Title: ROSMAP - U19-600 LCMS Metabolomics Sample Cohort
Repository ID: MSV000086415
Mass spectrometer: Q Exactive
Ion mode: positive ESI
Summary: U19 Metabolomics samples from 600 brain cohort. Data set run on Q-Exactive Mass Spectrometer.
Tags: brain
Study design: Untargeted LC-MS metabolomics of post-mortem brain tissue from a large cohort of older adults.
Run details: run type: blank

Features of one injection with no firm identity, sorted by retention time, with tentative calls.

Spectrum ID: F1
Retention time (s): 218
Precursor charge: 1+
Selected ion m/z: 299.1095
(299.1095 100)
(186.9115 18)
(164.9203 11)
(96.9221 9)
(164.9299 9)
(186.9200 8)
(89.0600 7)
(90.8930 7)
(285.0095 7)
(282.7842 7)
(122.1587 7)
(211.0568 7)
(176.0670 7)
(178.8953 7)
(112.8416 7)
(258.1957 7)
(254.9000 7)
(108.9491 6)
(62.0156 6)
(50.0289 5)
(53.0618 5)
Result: Tentative composition C12H20NaO7+. A better scan would help confirm this.

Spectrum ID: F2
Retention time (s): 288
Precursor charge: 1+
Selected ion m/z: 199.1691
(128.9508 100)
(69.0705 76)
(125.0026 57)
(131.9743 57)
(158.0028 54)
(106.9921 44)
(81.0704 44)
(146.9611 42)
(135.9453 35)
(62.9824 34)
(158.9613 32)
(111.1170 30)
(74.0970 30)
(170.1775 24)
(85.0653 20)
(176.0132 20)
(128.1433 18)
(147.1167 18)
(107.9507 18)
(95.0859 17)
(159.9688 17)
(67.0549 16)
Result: Likely formula C12H22O2 ([M+H]+, ion C12H23O2+). Much of the strong signal is not assigned to this ion.

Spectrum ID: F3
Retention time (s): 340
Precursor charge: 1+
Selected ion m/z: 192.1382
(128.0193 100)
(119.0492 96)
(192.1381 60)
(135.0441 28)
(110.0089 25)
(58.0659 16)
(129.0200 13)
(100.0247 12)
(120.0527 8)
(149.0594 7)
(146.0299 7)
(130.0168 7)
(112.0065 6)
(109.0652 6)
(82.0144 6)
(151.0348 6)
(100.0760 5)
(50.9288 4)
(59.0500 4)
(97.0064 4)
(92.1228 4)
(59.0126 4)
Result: The ion is C12H18NO+. Much of the strong signal is not assigned to this ion.

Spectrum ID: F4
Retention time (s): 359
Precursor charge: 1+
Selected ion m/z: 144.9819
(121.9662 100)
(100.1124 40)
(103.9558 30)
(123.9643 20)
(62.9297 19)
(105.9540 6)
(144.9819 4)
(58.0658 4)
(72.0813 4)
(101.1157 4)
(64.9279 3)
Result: Reads as inorganic or metal-containing ion.

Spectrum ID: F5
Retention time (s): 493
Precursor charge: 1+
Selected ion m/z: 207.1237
(165.1134 100) "C8H13N4+ loss of C2H2O"
(115.9643 88)
(166.0974 74) "C8H12N3O+ loss of C2H3N"
(207.1240 58) "precursor"
(190.0973 55) "C10H12N3O+ loss of NH3"
(124.0870 55) "C6H10N3+ loss of C4H5NO"
(167.0812 44)
(107.0607 44) "C6H7N2+"
(148.0866 39) "C8H10N3+ loss of C2H5NO"
(125.0709 28) "C6H9N2O+ loss of C4H6N2"
(149.0712 26) "C8H9N2O+ loss of C2H6N2"
(117.9599 26)
(73.0655 21) "C4H9O+"
(80.9485 19)
(83.0610 17) "C4H7N2+"
(133.9747 17)
(166.1168 15)
(149.0596 12) "C7H7N3O+•"
(149.0901 11)
(165.9912 10)
(149.0825 10) "C7H9N4+ loss of C3H6O"
(191.1013 10)
Result: Tentative composition C10H15N4O+.

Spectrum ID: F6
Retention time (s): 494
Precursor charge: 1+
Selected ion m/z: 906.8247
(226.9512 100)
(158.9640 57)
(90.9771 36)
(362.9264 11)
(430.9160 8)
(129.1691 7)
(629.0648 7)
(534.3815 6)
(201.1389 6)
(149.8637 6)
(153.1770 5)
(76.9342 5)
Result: Probably not a sample metabolite as such: salt cluster ion, C13H9O22F6Na12+. A better scan would help confirm this.

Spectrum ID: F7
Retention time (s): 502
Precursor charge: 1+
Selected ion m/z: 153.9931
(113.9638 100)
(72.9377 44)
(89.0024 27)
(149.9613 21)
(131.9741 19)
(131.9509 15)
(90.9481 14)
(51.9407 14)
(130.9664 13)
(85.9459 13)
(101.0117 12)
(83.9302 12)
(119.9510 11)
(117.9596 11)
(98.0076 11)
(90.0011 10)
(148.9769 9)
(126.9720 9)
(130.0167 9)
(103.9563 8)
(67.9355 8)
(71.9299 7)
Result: Reads as inorganic or metal-containing ion.
